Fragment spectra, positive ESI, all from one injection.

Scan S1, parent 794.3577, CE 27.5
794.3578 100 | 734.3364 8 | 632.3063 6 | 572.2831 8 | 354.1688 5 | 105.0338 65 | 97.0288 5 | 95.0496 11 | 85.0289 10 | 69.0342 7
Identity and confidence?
Tentative composition C39H56NO16+. Confidence 0.63.
Peak formulas, by exact mass: 794.3578 C39H56NO16+ (precursor) | 734.3364 C37H52NO14+ (C2H4O2 lost) | 632.3063 C33H46NO11+ (C6H10O5 lost) | 572.2831 C28H44O12+• | 354.1688 C21H24NO4+ | 105.0338 C7H5O+ | 97.0288 C5H5O2+ | 95.0496 C6H7O+ | 85.0289 C4H5O2+ | 69.0342 C4H5O+

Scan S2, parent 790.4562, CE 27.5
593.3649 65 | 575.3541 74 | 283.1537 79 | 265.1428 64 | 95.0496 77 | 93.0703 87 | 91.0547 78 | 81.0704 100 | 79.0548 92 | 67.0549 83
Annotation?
Tentative composition C39H68NO15+. Confidence 0.59.
Peak formulas, by exact mass: 283.1537 C15H23O5+ | 265.1428 C15H21O4+ | 95.0496 C6H7O+ | 93.0703 C7H9+ | 91.0547 C7H7+ | 81.0704 C6H9+ | 79.0548 C6H7+ | 67.0549 C5H7+

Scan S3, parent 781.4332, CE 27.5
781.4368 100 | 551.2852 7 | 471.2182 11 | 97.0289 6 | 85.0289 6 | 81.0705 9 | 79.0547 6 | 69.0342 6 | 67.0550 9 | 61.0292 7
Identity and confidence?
Fragments with one fitting formula: 97.0289 C5H5O2+, 85.0289 C4H5O2+, 81.0705 C6H9+, 79.0547 C6H7+, 69.0342 C4H5O+, 67.0550 C5H7+, 61.0292 C2H5O2+. No formula scored well. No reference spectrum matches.

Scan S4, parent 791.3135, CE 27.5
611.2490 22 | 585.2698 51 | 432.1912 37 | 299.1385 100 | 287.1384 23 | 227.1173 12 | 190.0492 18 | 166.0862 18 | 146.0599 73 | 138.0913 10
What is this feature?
Neutral losses: C6H12O6 to 611.2490. Fragments with one fitting formula: 138.0913 C8H12NO+. No formula scored well. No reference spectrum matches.

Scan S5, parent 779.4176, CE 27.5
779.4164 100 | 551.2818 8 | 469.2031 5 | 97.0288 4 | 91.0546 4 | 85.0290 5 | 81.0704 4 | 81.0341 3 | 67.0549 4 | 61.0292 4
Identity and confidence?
Fragments with one fitting formula: 97.0288 C5H5O2+, 91.0546 C7H7+, 85.0290 C4H5O2+, 81.0704 C6H9+, 81.0341 C5H5O+, 67.0549 C5H7+, 61.0292 C2H5O2+. Commonly read as 91.0546 (benzyl or tropylium), though other structures fit. No formula scored well. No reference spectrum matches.

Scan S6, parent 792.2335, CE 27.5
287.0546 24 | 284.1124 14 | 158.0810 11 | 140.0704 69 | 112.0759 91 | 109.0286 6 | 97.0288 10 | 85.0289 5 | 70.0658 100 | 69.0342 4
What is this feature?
Tentative composition C36H42NO19+. Confidence 0.51.
Peak formulas, by exact mass: 287.0546 C15H11O6+ | 284.1124 C13H18NO6+ | 158.0810 C7H12NO3+ | 109.0286 C6H5O2+ | 97.0288 C5H5O2+ | 85.0289 C4H5O2+ | 69.0342 C4H5O+

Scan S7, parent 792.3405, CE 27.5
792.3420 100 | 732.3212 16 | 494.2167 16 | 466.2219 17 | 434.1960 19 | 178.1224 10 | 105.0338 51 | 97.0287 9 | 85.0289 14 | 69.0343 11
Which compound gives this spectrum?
Neutral losses: C2H4O2 to 732.3212. Fragments with one fitting formula: 97.0287 C5H5O2+, 85.0289 C4H5O2+, 69.0343 C4H5O+. No formula scored well. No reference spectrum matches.

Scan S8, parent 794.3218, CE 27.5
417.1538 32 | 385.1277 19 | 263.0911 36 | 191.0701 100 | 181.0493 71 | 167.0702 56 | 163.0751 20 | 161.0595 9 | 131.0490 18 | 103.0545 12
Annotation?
Tentatively COc1cc(C(O)C(CO)Oc2c(OC)cc(C3OC(c4cc(OC)c(O)c(OC)c4)C4COCC34)cc2OC)ccc1OC1OC(CO)C(O)C(O)C1O or a related isomer (C38H48O17, [M+NH4]+). Confidence 0.51.
Peak formulas, by exact mass: 417.1538 C22H25O8+ | 385.1277 C21H21O7+ | 263.0911 C14H15O5+ | 191.0701 C11H11O3+ | 181.0493 C9H9O4+ | 167.0702 C9H11O3+ | 163.0751 C10H11O2+ | 161.0595 C10H9O2+ | 131.0490 C9H7O+ | 103.0545 C8H7+

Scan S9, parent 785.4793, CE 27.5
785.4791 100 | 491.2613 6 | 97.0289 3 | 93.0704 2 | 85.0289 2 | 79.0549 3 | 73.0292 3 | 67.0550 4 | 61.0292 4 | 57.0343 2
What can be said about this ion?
Fragments with one fitting formula: 97.0289 C5H5O2+, 93.0704 C7H9+, 85.0289 C4H5O2+, 79.0549 C6H7+, 73.0292 C3H5O2+, 67.0550 C5H7+, 57.0343 C3H5O+. No formula scored well. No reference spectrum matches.

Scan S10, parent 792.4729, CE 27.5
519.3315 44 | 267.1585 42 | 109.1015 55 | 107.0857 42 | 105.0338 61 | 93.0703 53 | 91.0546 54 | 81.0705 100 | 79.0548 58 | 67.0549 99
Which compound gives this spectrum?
Fragments with one fitting formula: 109.1015 C8H13+, 107.0857 C8H11+, 93.0703 C7H9+, 91.0546 C7H7+, 81.0705 C6H9+, 79.0548 C6H7+, 67.0549 C5H7+. Commonly read as 91.0546 (benzyl or tropylium), though other structures fit. No formula scored well. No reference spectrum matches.

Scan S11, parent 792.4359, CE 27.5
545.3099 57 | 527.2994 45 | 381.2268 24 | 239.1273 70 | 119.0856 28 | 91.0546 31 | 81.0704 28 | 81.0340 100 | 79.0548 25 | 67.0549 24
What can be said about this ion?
Fragments with one fitting formula: 119.0856 C9H11+, 91.0546 C7H7+, 81.0704 C6H9+, 81.0340 C5H5O+, 79.0548 C6H7+, 67.0549 C5H7+. Commonly read as 91.0546 (benzyl or tropylium), though other structures fit. No formula scored well. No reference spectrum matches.

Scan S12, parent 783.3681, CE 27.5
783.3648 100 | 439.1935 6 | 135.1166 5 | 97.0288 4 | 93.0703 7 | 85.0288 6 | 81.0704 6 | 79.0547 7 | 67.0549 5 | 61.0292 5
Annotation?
Fragments with one fitting formula: 135.1166 C10H15+, 97.0288 C5H5O2+, 93.0703 C7H9+, 85.0288 C4H5O2+, 81.0704 C6H9+, 79.0547 C6H7+, 67.0549 C5H7+, 61.0292 C2H5O2+. No formula scored well. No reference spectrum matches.

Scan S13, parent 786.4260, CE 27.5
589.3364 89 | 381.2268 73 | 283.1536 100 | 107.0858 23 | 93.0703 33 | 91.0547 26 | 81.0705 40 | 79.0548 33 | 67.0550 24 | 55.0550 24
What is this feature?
A weak lead: MGDG 30:7;O5, C39H60O15, [M+NH4]+. Confidence 0.50.
Peak formulas, by exact mass: 589.3364 C33H49O9+ (C6H15NO6 lost) | 381.2268 C21H33O6+ | 283.1536 C15H23O5+ | 107.0858 C8H11+ | 93.0703 C7H9+ | 91.0547 C7H7+ | 81.0705 C6H9+ | 79.0548 C6H7+ | 67.0550 C5H7+ | 55.0550 C4H7+

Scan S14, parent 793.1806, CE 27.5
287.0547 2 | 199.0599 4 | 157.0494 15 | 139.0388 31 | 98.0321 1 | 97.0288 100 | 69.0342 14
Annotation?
Fragments with one fitting formula: 97.0288 C5H5O2+, 69.0342 C4H5O+. No formula scored well. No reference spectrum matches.

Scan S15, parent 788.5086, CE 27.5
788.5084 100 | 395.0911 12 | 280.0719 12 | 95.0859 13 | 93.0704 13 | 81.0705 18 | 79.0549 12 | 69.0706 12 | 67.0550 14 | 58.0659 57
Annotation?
Fragments with one fitting formula: 95.0859 C7H11+, 93.0704 C7H9+, 81.0705 C6H9+, 79.0549 C6H7+, 69.0706 C5H9+, 67.0550 C5H7+. No formula scored well. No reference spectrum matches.

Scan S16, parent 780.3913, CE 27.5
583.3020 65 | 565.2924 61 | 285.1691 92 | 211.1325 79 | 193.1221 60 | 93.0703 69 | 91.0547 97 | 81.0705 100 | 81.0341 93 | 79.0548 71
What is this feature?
Fragments with one fitting formula: 93.0703 C7H9+, 91.0547 C7H7+, 81.0705 C6H9+, 81.0341 C5H5O+, 79.0548 C6H7+. Commonly read as 91.0547 (benzyl or tropylium), though other structures fit. No formula scored well. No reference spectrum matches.

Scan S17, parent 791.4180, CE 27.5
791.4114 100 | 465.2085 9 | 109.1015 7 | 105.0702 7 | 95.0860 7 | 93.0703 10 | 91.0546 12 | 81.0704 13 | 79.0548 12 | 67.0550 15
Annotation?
Fragments with one fitting formula: 109.1015 C8H13+, 105.0702 C8H9+, 95.0860 C7H11+, 93.0703 C7H9+, 91.0546 C7H7+, 81.0704 C6H9+, 79.0548 C6H7+, 67.0550 C5H7+. Commonly read as 91.0546 (benzyl or tropylium), though other structures fit. No formula scored well. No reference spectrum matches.

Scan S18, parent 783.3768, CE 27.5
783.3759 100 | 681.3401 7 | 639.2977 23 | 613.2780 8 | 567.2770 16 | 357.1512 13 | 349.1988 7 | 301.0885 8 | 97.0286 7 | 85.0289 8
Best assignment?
Fragments with one fitting formula: 97.0286 C5H5O2+, 85.0289 C4H5O2+. No formula scored well. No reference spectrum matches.

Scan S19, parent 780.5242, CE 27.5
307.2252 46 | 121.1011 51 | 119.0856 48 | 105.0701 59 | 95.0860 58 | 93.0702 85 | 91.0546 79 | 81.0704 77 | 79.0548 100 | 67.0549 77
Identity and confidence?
Fragments with one fitting formula: 121.1011 C9H13+, 119.0856 C9H11+, 105.0701 C8H9+, 95.0860 C7H11+, 93.0702 C7H9+, 91.0546 C7H7+, 81.0704 C6H9+, 79.0548 C6H7+, 67.0549 C5H7+. Commonly read as 91.0546 (benzyl or tropylium), though other structures fit. No formula scored well. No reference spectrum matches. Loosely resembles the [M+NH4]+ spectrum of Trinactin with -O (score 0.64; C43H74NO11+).

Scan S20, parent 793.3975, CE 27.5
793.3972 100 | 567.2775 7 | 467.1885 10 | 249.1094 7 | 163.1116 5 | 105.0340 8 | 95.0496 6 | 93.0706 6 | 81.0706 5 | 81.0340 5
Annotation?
Fragments with one fitting formula: 95.0496 C6H7O+, 93.0706 C7H9+, 81.0706 C6H9+, 81.0340 C5H5O+. No formula scored well. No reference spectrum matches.

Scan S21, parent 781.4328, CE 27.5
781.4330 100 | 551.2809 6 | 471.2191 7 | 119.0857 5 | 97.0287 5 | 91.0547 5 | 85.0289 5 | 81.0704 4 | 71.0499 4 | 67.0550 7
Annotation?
C39H66NaO14+; most likely C39H66O14 as [M+Na]+. No structure assigned. Confidence 0.81.
Peak formulas, by exact mass: 781.4330 C39H66NaO14+ (precursor) | 551.2809 C27H44NaO10+ | 471.2191 C21H36NaO10+ | 119.0857 C9H11+ | 97.0287 C5H5O2+ | 91.0547 C7H7+ | 85.0289 C4H5O2+ | 81.0704 C6H9+ | 71.0499 C4H7O+ | 67.0550 C5H7+

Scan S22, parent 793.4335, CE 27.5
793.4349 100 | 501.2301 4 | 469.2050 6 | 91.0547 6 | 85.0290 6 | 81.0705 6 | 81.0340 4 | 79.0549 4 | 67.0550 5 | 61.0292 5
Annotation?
Fragments with one fitting formula: 91.0547 C7H7+, 85.0290 C4H5O2+, 81.0705 C6H9+, 81.0340 C5H5O+, 79.0549 C6H7+, 67.0550 C5H7+, 61.0292 C2H5O2+. Commonly read as 91.0547 (benzyl or tropylium), though other structures fit. No formula scored well. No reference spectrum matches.

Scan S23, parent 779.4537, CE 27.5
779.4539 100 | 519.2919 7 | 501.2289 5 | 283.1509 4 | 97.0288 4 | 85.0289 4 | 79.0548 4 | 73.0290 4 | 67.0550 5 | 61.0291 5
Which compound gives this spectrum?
C40H68NaO13+; most likely C40H68O13 as [M+Na]+. No structure assigned. Confidence 0.81.
Peak formulas, by exact mass: 779.4539 C40H68NaO13+ (precursor) | 519.2919 C27H44NaO8+ | 501.2289 C22H38NaO11+ | 283.1509 C13H24NaO5+ | 97.0288 C5H5O2+ | 85.0289 C4H5O2+ | 79.0548 C6H7+ | 73.0290 C3H5O2+ | 67.0550 C5H7+ | 61.0291 C2H5O2+

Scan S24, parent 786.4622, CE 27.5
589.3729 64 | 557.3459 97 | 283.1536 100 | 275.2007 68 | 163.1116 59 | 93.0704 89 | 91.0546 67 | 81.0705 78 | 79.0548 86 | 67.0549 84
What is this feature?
Fragments with one fitting formula: 93.0704 C7H9+, 91.0546 C7H7+, 81.0705 C6H9+, 79.0548 C6H7+, 67.0549 C5H7+. Commonly read as 91.0546 (benzyl or tropylium), though other structures fit. No formula scored well. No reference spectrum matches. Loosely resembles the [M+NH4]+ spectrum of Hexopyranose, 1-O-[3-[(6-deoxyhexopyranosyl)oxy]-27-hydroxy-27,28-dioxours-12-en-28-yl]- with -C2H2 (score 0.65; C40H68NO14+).

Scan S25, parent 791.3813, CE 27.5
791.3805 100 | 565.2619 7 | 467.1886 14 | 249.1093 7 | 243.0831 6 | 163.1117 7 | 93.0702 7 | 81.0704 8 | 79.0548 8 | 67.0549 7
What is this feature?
Tentative composition C39H60NaO15+. Confidence 0.65.
Peak formulas, by exact mass: 791.3805 C39H60NaO15+ (precursor) | 565.2619 C27H42NaO11+ | 467.1886 C21H32NaO10+ | 249.1093 C12H18NaO4+ | 243.0831 C9H16NaO6+ | 163.1117 C11H15O+ | 93.0702 C7H9+ | 81.0704 C6H9+ | 79.0548 C6H7+ | 67.0549 C5H7+

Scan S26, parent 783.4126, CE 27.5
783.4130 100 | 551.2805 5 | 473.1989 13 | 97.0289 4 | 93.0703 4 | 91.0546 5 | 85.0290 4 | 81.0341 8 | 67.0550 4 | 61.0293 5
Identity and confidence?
Fragments with one fitting formula: 97.0289 C5H5O2+, 93.0703 C7H9+, 91.0546 C7H7+, 85.0290 C4H5O2+, 81.0341 C5H5O+, 67.0550 C5H7+. Commonly read as 91.0546 (benzyl or tropylium), though other structures fit. No formula scored well. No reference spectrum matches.

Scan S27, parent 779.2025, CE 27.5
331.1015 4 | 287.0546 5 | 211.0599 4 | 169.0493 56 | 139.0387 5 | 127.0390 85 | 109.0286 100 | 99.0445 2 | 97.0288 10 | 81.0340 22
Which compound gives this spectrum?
Fragments with one fitting formula: 127.0390 C6H7O3+, 109.0286 C6H5O2+, 97.0288 C5H5O2+, 81.0340 C5H5O+. No formula scored well. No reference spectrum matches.

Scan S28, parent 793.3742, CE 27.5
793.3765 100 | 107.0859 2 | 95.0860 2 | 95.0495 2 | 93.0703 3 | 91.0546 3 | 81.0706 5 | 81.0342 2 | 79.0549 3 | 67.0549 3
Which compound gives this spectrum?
Fragments with one fitting formula: 107.0859 C8H11+, 95.0860 C7H11+, 95.0495 C6H7O+, 93.0703 C7H9+, 91.0546 C7H7+, 81.0706 C6H9+, 81.0342 C5H5O+, 79.0549 C6H7+, 67.0549 C5H7+. Commonly read as 91.0546 (benzyl or tropylium), though other structures fit. No formula scored well. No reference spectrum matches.

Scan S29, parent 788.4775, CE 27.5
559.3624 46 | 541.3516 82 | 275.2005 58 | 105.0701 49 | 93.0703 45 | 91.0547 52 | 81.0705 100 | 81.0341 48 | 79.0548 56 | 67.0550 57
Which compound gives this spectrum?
Fragments with one fitting formula: 105.0701 C8H9+, 93.0703 C7H9+, 91.0547 C7H7+, 81.0705 C6H9+, 81.0341 C5H5O+, 79.0548 C6H7+, 67.0550 C5H7+. Commonly read as 91.0547 (benzyl or tropylium), though other structures fit. No formula scored well. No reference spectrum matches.

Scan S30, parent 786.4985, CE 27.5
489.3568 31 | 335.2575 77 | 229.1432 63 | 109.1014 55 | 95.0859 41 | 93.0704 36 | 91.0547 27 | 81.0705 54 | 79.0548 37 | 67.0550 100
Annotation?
Tentative composition C41H72NO13+. Confidence 0.56.
Peak formulas, by exact mass: 489.3568 C30H49O5+ | 335.2575 C21H35O3+ | 229.1432 C12H21O4+ | 109.1014 C8H13+ | 95.0859 C7H11+ | 93.0704 C7H9+ | 91.0547 C7H7+ | 81.0705 C6H9+ | 79.0548 C6H7+ | 67.0550 C5H7+

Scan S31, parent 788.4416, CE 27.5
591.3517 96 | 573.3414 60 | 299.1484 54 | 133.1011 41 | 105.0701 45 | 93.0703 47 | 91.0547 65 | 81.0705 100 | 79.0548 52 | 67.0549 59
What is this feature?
Fragments with one fitting formula: 133.1011 C10H13+, 105.0701 C8H9+, 93.0703 C7H9+, 91.0547 C7H7+, 81.0705 C6H9+, 79.0548 C6H7+, 67.0549 C5H7+. Commonly read as 91.0547 (benzyl or tropylium), though other structures fit. No formula scored well. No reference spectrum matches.

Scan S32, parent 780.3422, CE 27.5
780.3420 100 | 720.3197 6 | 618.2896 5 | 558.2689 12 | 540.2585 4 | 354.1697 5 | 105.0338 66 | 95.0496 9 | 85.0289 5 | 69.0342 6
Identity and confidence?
Tentative composition C38H54NO16+. Confidence 0.84.
Peak formulas, by exact mass: 780.3420 C38H54NO16+ (precursor) | 618.2896 C32H44NO11+ (C6H10O5 lost) | 558.2689 C30H40NO9+ | 540.2585 C30H38NO8+ | 354.1697 C21H24NO4+ | 105.0338 C7H5O+ | 95.0496 C6H7O+ | 85.0289 C4H5O2+ | 69.0342 C4H5O+

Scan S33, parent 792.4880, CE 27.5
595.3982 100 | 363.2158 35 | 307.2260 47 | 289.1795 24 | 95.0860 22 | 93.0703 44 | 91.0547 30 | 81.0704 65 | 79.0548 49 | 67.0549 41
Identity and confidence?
C43H70NO12+; most likely C43H66O12 as [M+NH4]+. No structure assigned. Confidence 0.82.
Structure candidates for C43H66O12 [M+NH4]+, most likely first: arabidopside A, CCC=CCC1C(=O)C=CC1CCCCCCCC(=O)OCC(COC1OC(CO)C(O)C(O)C1O)OC(=O)CCCCCC1C=CC(=O)C1CC=CCC (42%) | something else (58%)
Peak formulas, by exact mass: 595.3982 C37H55O6+ (C6H15NO6 lost) | 363.2158 C21H31O5+ | 307.2260 C19H31O3+ | 289.1795 C18H25O3+ | 95.0860 C7H11+ | 93.0703 C7H9+ | 91.0547 C7H7+ | 81.0704 C6H9+ | 79.0548 C6H7+ | 67.0549 C5H7+

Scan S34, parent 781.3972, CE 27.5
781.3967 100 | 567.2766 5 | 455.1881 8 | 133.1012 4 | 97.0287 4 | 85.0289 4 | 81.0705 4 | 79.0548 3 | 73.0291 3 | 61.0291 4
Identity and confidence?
Fragments with one fitting formula: 133.1012 C10H13+, 97.0287 C5H5O2+, 85.0289 C4H5O2+, 81.0705 C6H9+, 79.0548 C6H7+, 73.0291 C3H5O2+, 61.0291 C2H5O2+. No formula scored well. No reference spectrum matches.

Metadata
Organism listed for the study: Aconitum carmichaelii
Instrument: Q Exactive
Dataset: Reference metabolome of Aconitum carmichaelii, several tissues, redundant spectra removed
